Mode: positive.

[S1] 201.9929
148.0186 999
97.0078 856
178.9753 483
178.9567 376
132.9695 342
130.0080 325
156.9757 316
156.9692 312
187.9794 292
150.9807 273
Likely inorganic or metal-containing ion. (p = 0.65). It comes off at 29 s.

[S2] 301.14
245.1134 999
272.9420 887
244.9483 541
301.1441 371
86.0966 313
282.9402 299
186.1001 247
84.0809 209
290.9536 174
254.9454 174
Small ions: 86.0966 C5H12N+, 84.0809 C5H10N+. Formula: undetermined. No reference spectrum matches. It comes off at 58 s.

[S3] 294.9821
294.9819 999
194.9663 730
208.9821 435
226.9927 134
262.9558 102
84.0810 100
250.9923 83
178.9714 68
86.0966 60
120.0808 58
Small ions: 86.0966 C5H12N+, 84.0810 C5H10N+. Formula: undetermined. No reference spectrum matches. It comes off at 70 s.

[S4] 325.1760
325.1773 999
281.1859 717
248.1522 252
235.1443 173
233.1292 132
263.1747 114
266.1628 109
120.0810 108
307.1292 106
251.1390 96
Small ions: 120.0810 C8H10N+. Formula: undetermined. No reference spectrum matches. It comes off at 87 s.

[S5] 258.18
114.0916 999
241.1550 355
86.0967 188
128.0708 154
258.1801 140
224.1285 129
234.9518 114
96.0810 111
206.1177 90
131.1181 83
Small ions: 131.1181 C6H15N2O+, 128.0708 C6H10NO2+, 114.0916 C6H12NO+, 96.0810 C6H10N+, 86.0967 C5H12N+. Formula: undetermined. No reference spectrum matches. It comes off at 127 s.

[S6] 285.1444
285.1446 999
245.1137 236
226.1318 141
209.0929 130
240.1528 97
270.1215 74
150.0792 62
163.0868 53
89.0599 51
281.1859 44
Small ions: 89.0599 C4H9O2+. Formula: undetermined. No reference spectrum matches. It comes off at 139 s.

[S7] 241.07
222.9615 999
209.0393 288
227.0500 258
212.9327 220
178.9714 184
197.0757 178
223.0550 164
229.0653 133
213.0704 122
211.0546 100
Formula: undetermined. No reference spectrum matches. It comes off at 139 s.

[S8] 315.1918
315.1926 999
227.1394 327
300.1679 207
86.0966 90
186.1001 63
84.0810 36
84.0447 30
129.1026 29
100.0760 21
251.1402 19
Small ions: 129.1026 C6H13N2O+, 100.0760 C5H10NO+, 86.0966 C5H12N+, 84.0810 C5H10N+, 84.0447 C4H6NO+. Formula: undetermined. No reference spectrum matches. It comes off at 140 s.

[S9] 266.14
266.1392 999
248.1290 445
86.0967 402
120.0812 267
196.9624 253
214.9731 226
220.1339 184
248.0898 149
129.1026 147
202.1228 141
Small ions: 129.1026 C6H13N2O+, 120.0812 C8H10N+, 86.0967 C5H12N+. Formula: undetermined. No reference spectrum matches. It comes off at 161 s.

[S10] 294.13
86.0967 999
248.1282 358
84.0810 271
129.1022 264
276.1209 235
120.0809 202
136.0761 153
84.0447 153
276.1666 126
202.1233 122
Small ions: 136.0761 C8H10NO+, 120.0809 C8H10N+, 86.0967 C5H12N+, 84.0810 C5H10N+, 84.0447 C4H6NO+. Formula: undetermined. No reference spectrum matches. It comes off at 161 s.

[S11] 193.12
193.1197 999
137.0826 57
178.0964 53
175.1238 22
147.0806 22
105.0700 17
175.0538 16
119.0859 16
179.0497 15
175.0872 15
Small ions: 119.0859 C9H11+. Formula: undetermined. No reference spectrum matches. It comes off at 172 s.

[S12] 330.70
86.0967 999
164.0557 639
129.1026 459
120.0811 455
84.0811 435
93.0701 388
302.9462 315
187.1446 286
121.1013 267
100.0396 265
Small ions: 129.1026 C6H13N2O+, 121.1013 C9H13+, 120.0811 C8H10N+, 100.0396 C4H6NO2+, 93.0701 C7H9+, 86.0967 C5H12N+, 84.0811 C5H10N+. Formula: undetermined. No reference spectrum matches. It comes off at 174 s.

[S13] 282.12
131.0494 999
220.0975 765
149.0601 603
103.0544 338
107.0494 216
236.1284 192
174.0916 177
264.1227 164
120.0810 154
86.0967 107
Small ions: 120.0810 C8H10N+, 107.0494 C7H7O+, 103.0544 C8H7+, 86.0967 C5H12N+. Formula: undetermined. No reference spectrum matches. It comes off at 181 s.

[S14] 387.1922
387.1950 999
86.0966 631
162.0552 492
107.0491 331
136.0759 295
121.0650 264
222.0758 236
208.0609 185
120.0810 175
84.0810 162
Small ions: 136.0759 C8H10NO+, 121.0650 C8H9O+, 120.0810 C8H10N+, 86.0966 C5H12N+, 84.0810 C5H10N+. Formula: undetermined. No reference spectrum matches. It comes off at 199 s.

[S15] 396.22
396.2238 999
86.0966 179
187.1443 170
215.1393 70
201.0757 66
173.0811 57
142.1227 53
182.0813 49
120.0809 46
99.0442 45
Small ions: 120.0809 C8H10N+, 99.0442 C5H7O2+, 86.0966 C5H12N+. Formula: undetermined. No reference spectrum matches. It comes off at 203 s.

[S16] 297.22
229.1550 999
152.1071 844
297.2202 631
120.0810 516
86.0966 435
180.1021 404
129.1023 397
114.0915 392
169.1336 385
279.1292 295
Small ions: 86.0966 C5H12N+. Formula: undetermined. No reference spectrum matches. It comes off at 204 s.

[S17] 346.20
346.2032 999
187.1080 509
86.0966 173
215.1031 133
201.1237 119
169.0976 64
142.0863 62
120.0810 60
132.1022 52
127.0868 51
Small ions: 169.0976 C8H13N2O2+, 132.1022 C6H14NO2+, 127.0868 C6H11N2O+, 120.0810 C8H10N+, 86.0966 C5H12N+. Formula: undetermined. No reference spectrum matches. It comes off at 210 s.

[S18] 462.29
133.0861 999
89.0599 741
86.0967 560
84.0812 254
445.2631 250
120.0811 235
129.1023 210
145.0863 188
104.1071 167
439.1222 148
Small ions: 145.0863 C7H13O3+, 120.0811 C8H10N+, 104.1071 C5H14NO+, 89.0599 C4H9O2+, 86.0967 C5H12N+, 84.0812 C5H10N+. Formula: undetermined. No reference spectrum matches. It comes off at 215 s.

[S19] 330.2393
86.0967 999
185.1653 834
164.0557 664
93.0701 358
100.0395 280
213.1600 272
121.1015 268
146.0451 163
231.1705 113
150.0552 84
Small ions: 121.1015 C9H13+, 100.0395 C4H6NO2+, 93.0701 C7H9+, 86.0967 C5H12N+. Formula: undetermined. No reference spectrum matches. It comes off at 220 s.

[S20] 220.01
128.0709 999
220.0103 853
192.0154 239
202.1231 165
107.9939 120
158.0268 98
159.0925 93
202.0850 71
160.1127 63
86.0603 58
Formula: undetermined. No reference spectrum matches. It comes off at 221 s.

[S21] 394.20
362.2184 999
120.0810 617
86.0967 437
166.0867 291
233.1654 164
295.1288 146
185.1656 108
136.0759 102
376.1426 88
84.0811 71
Small ions: 136.0759 C8H10NO+, 120.0810 C8H10N+, 86.0967 C5H12N+, 84.0811 C5H10N+. Formula: undetermined. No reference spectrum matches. It comes off at 222 s.

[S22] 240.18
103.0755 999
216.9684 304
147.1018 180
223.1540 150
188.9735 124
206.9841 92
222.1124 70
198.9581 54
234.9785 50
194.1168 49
Formula: undetermined. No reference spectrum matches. It comes off at 225 s.

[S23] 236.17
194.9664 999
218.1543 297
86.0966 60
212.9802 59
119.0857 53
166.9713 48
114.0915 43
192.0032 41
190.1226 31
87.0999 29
Small ions: 86.0966 C5H12N+. Formula: undetermined. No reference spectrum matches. It comes off at 227 s.

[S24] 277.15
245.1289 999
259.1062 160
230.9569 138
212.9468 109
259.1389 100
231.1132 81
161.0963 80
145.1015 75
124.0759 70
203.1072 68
Formula: undetermined. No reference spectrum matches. It comes off at 228 s.

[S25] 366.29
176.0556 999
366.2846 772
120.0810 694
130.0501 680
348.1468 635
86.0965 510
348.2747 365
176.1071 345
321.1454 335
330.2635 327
Small ions: 130.0501 C5H8NO3+, 120.0810 C8H10N+, 86.0965 C5H12N+. Formula: undetermined. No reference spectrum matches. It comes off at 242 s.

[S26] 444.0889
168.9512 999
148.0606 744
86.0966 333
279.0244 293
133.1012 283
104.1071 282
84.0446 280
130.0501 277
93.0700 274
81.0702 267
Small ions: 133.1012 C10H13+, 130.0501 C5H8NO3+, 104.1071 C5H14NO+, 93.0700 C7H9+, 86.0966 C5H12N+, 84.0446 C4H6NO+, 81.0702 C6H9+. Formula: undetermined. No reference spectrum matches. It comes off at 245 s.

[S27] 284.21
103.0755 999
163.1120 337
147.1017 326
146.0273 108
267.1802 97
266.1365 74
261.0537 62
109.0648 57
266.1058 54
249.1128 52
Formula: undetermined. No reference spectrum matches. It comes off at 249 s.

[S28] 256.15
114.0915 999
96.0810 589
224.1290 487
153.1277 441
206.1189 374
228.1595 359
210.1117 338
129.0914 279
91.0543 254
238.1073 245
Small ions: 153.1277 C10H17O+, 96.0810 C6H10N+. Formula: undetermined. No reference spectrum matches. It comes off at 250 s.

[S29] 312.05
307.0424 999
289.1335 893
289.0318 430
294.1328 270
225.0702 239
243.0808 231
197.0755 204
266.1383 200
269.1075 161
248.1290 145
Formula: undetermined. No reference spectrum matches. It comes off at 252 s.

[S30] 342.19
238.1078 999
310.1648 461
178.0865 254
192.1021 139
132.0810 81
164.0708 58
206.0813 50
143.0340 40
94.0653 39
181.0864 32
Small ions: 132.0810 C9H10N+. Formula: undetermined. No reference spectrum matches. It comes off at 267 s.

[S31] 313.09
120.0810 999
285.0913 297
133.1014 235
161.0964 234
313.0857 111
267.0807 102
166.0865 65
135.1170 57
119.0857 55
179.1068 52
Small ions: 133.1014 C10H13+, 120.0810 C8H10N+, 119.0857 C9H11+. Formula: undetermined. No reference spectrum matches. It comes off at 272 s.

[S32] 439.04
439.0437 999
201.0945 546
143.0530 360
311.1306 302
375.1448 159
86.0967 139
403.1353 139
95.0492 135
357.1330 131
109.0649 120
Small ions: 86.0967 C5H12N+. Formula: undetermined. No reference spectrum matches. It comes off at 277 s.

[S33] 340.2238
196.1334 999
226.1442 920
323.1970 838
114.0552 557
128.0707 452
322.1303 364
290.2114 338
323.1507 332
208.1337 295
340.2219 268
Small ions: 114.0552 C5H8NO2+. Formula: undetermined. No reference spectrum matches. It comes off at 280 s.

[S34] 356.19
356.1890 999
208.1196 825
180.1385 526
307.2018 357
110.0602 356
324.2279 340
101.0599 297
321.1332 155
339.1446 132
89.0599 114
Small ions: 110.0602 C6H8NO+, 101.0599 C5H9O2+, 89.0599 C4H9O2+. Formula: undetermined. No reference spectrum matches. It comes off at 282 s.

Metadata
Species named by the depositors: Pseudonitzschia
Instrument: Q-Exactive
Material: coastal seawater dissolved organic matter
Setting: coastal seawater site
Extract: unfiltered
Study: Pseudonitzschia Metabolomes
